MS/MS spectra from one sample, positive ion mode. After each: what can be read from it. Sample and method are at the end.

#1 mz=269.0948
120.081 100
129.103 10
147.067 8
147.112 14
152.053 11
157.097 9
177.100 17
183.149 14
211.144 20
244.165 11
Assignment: Tentative composition C12H17N2O3S+. Estimated probability 0.58. RT = 0.8 min.
Chance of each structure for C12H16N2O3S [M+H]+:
Phe-Cys, NC(Cc1ccccc1)C(=O)NC(CS)C(=O)O 0.18
Cysteinyl-phenylalanine, NC(CS)C(=O)NC(Cc1ccccc1)C(=O)O 0.04
something else 0.78
Peak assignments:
120.081 = C8H10N+
129.103 = C6H13N2O+
152.053 = C8H10NS+
157.097 = C7H13N2O2+

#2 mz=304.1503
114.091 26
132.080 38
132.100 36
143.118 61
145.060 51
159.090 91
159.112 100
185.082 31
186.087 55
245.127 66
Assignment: By mass alone: 145.060 C5H9N2O3+, 143.118 C7H15N2O+, 132.080 C9H10N+. No confident formula. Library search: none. RT = 0.8 min

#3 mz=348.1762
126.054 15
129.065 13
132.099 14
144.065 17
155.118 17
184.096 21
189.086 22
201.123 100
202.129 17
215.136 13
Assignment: Tentative composition C14H26N3O7+. Estimated probability 0.75. RT = 0.8 min.
Peak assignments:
126.054 = C6H8NO2+
129.065 = C5H9N2O2+
144.065 = C6H10NO3+
155.118 = C8H15N2O+
184.096 = C9H14NO3+
189.086 = C7H13N2O4+
201.123 = C9H17N2O3+

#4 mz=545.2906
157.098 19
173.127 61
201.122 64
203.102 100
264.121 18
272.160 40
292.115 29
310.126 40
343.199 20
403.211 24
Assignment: Tentative composition C23H41N6O9+. This scan alone may not settle the call. Estimated probability 0.59. RT = 0.9 min.
Chance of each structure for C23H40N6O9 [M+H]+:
CC(NC(=O)C(NC(=O)C(N)C(C)O)C(C)C)C(=O)NC(C)C(=O)N1CCCC1C(=O)NC(CO)C(=O)O 0.25
something else 0.75
Peak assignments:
173.127 = C8H17N2O2+
201.122 = C9H17N2O3+
203.102 = C8H15N2O4+
272.160 = C12H22N3O4+
343.199 = C20H27N2O3+
403.211 = C12H31N6O9+

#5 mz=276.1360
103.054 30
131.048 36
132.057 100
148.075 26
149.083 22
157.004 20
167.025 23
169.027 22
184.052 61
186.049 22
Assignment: Reads as calcium adduct ion (CaC10H24N2O4+). Estimated probability 0.52. RT = 0.9 min

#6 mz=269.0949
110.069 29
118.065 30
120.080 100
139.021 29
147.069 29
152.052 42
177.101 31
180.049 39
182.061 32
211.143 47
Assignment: Tentative composition C12H17N2O3S+. This scan alone may not settle the call. RT = 1.0 min

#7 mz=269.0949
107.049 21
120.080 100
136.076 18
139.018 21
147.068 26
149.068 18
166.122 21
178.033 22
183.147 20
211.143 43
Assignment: Likely formula C12H16N2O3S ([M+H]+, ion C12H17N2O3S+). This scan alone may not settle the call. Estimated probability 0.74. RT = 1.0 min.
Chance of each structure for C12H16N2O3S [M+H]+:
Phe-Cys, NC(Cc1ccccc1)C(=O)NC(CS)C(=O)O 0.11
Cysteinyl-phenylalanine, NC(CS)C(=O)NC(Cc1ccccc1)C(=O)O 0.06
something else 0.83
Peak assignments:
107.049 = C7H7O+
120.080 = C8H10N+
136.076 = C8H10NO+
147.068 = C9H9NO+•
166.122 = C10H16NO+
178.033 = C9H8NOS+

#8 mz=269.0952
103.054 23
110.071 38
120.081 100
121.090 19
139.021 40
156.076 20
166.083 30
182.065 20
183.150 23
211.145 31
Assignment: Likely formula C12H16N2O3S ([M+H]+, ion C12H17N2O3S+). RT = 1.0 min

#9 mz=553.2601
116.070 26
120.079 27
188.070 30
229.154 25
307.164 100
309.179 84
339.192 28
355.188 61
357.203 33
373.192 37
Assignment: Neutral losses: C12H20O10 to 229.154. By mass alone: 116.070 C5H10NO2+. No confident formula. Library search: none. RT = 1.0 min

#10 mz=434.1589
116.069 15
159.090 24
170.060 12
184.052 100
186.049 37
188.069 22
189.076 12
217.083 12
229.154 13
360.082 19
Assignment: By mass alone: 116.069 C5H10NO2+. No confident formula. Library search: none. RT = 1.1 min

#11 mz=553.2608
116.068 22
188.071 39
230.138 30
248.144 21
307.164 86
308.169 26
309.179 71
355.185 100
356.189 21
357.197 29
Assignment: No confident formula. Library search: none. RT = 1.1 min

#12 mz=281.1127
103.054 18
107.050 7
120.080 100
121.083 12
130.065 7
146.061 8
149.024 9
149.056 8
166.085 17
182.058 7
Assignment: Likely Asp-Phe, NC(CC(=O)O)C(=O)NC(Cc1ccccc1)C(=O)O or a close isomer (C13H16N2O5, [M+H]+). Likely class: Carboxylic acids and derivatives. Estimated probability 0.82. RT = 1.1 min.
Chance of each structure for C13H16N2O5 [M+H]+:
Asp-Phe, NC(CC(=O)O)C(=O)NC(Cc1ccccc1)C(=O)O 0.82
something else 0.18
Peak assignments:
103.054 = C8H7+
107.050 = C7H7O+
120.080 = C8H10N+
130.065 = C9H8N+
149.024 = C8H5O3+
149.056 = C4H9N2O4+
166.085 = C9H12NO2+
182.058 = C12H8NO+

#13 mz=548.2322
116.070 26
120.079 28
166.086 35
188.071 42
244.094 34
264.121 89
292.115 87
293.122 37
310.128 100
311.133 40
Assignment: By mass alone: 116.070 C5H10NO2+. No confident formula. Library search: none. RT = 1.2 min

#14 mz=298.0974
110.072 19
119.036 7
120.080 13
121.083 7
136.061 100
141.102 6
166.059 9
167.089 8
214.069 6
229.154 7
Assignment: Likely formula C11H15N5O3S ([M+H]+, ion C11H16N5O3S+). Estimated probability 0.80. RT = 1.2 min.
Peak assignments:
120.080 = C8H10N+
136.061 = C5H6N5+
141.102 = C7H13N2O+

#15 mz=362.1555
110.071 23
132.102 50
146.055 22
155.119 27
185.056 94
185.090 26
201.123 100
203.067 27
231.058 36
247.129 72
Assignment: Tentative composition C14H24N3O8+. Estimated probability 0.80. RT = 1.2 min.
Chance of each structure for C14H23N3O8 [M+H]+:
Asp-Asp-Leu, CC(C)CC(NC(=O)C(CC(=O)O)NC(=O)C(N)CC(=O)O)C(=O)O 0.21
Asp-Asp-Ile, CCC(C)C(NC(=O)C(CC(=O)O)NC(=O)C(N)CC(=O)O)C(=O)O 0.19
something else 0.60
Peak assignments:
110.071 = C5H8N3+
132.102 = C6H14NO2+
146.055 = C4H8N3O3+
185.056 = C7H9N2O4+
201.123 = C9H17N2O3+
203.067 = C7H11N2O5+
247.129 = C10H19N2O5+

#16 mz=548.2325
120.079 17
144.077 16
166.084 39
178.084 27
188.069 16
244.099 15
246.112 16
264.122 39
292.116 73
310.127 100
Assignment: No confident formula. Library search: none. RT = 1.2 min

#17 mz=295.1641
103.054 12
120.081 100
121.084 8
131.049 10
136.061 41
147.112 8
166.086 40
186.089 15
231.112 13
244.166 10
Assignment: Tentative composition C15H23N2O4+. This scan alone may not settle the call. Estimated probability 0.72. RT = 1.2 min.
Peak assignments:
103.054 = C8H7+
120.081 = C8H10N+
131.049 = C9H7O+
136.061 = C4H10NO4+
147.112 = C6H15N2O2+
166.086 = C9H12NO2+
231.112 = C13H15N2O2+

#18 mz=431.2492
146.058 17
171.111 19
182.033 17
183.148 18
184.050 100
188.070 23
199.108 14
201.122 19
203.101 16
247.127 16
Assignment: No confident formula. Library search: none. RT = 1.3 min

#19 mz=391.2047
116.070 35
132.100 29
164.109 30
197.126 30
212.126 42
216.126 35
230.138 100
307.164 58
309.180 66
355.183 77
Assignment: Likely formula C17H30N2O8 ([M+H]+, ion C17H31N2O8+). This scan alone may not settle the call. Estimated probability 0.71. RT = 1.4 min.
Chance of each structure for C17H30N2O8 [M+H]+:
CC(C)CC(NCC(=O)C(O)C(O)C(O)CO)C(=O)N1CCCC1C(=O)O (in silico) 0.13
something else 0.87
Peak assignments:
116.070 = C5H10NO2+
230.138 = C11H20NO4+
307.164 = C16H23N2O4+
309.180 = C16H25N2O4+
355.183 = C17H27N2O6+

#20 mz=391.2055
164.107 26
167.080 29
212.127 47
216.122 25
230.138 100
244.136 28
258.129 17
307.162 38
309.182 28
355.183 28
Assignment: Likely formula C17H30N2O8 ([M+H]+, ion C17H31N2O8+). This scan alone may not settle the call. Estimated probability 0.83. RT = 1.4 min.
Chance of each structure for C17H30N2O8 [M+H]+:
CC(C)CC(NCC(=O)C(O)C(O)C(O)CO)C(=O)N1CCCC1C(=O)O (in silico) 0.14
something else 0.86
Peak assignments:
164.107 = C10H14NO+
167.080 = C8H11N2O2+
212.127 = C11H18NO3+
216.122 = C10H18NO4+
230.138 = C11H20NO4+
309.182 = C16H25N2O4+
355.183 = C17H27N2O6+

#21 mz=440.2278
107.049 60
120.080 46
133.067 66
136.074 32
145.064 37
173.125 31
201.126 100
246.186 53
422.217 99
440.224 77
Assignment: Tentative composition C22H34NO8+. Estimated probability 0.79. RT = 1.4 min.
Peak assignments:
107.049 = C7H7O+
120.080 = C8H10N+
145.064 = C10H9O+
201.126 = C14H17O+
246.186 = C16H24NO+
422.217 = C22H32NO7+
440.224 = C22H34NO8+ (precursor)

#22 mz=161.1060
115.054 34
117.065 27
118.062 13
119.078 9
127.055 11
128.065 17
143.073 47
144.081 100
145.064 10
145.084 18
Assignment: [M+H]+ of C10H12N2; best candidate, uncertain: Tryptamine, NCCc1c[nH]c2ccccc12. This scan alone may not settle the call. Estimated probability 0.53. RT = 1.4 min.
Chance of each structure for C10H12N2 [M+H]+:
Tryptamine, NCCc1c[nH]c2ccccc12 0.53
something else 0.47
Peak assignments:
115.054 = C9H7+
143.073 = C10H9N+•
144.081 = C10H10N+

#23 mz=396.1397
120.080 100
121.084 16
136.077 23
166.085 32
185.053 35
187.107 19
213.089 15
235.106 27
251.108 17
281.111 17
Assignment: Tentative composition C17H22N3O8+. Estimated probability 0.59. RT = 1.5 min.
Chance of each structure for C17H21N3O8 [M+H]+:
Asp-Asp-Phe, NC(CC(=O)O)C(=O)NC(CC(=O)O)C(=O)NC(Cc1ccccc1)C(=O)O 0.23
Phe-Asp-Asp, NC(Cc1ccccc1)C(=O)NC(CC(=O)O)C(=O)NC(CC(=O)O)C(=O)O 0.03
something else 0.74
Peak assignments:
120.080 = C8H10N+
166.085 = C9H12NO2+
187.107 = C8H15N2O3+
235.106 = C12H15N2O3+
281.111 = C13H17N2O5+

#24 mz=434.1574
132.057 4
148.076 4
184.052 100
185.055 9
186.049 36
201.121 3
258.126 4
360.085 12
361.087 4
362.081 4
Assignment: Tentative composition C19H29ClNO8+. Estimated probability 0.57. RT = 1.6 min.
Peak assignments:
148.076 = C9H10NO+
184.052 = C9H11ClNO+
258.126 = C13H21ClNO2+
360.085 = C15H19ClNO7+

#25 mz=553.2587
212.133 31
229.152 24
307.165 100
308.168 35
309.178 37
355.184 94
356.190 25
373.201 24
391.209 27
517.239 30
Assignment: Neutral losses: 2 H2O to 517.239, C12H20O10 to 229.152. No confident formula. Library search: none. RT = 1.6 min

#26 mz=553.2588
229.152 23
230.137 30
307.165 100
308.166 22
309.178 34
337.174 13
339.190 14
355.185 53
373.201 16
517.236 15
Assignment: Neutral losses: 2 H2O to 517.236, C12H20O10 to 229.152. No confident formula. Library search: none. RT = 1.7 min

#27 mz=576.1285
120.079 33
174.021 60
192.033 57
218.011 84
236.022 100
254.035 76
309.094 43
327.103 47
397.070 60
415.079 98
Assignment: No confident formula. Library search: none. RT = 1.7 min

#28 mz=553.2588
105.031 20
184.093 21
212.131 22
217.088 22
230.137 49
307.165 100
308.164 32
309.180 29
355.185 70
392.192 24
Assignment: No confident formula. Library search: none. RT = 1.8 min

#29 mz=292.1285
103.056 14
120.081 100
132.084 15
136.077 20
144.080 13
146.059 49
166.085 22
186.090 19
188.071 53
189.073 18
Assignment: Likely formula C14H17N3O4 ([M+H]+, ion C14H18N3O4+). Estimated probability 0.84. RT = 1.8 min.
Chance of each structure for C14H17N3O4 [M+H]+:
NC(CO)C(=O)NC(Cc1c[nH]c2ccccc12)C(=O)O 0.25
something else 0.75
Peak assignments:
120.081 = C8H10N+
144.080 = C10H10N+
146.059 = C9H8NO+
166.085 = C9H12NO2+
186.090 = C12H12NO+
188.071 = C11H10NO2+

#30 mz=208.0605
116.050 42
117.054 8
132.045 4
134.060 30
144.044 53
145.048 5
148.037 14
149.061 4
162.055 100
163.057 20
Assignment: Tentative composition C10H10NO4+. This scan alone may not settle the call. Estimated probability 0.83. RT = 1.9 min.
Peak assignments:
134.060 = C8H8NO+
144.044 = C9H6NO+
162.055 = C9H8NO2+

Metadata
The study covers: Homo sapiens, Rattus norvegicus
Mass spectrometer: maXis
Preparation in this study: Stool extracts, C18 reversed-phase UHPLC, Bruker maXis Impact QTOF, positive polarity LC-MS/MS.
This injection: method: C18 RP-UHPLC, positive mode, Bruker maXis Impact; material: stool
Data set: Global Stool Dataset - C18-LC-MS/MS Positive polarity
Keywords: Stool
Accession: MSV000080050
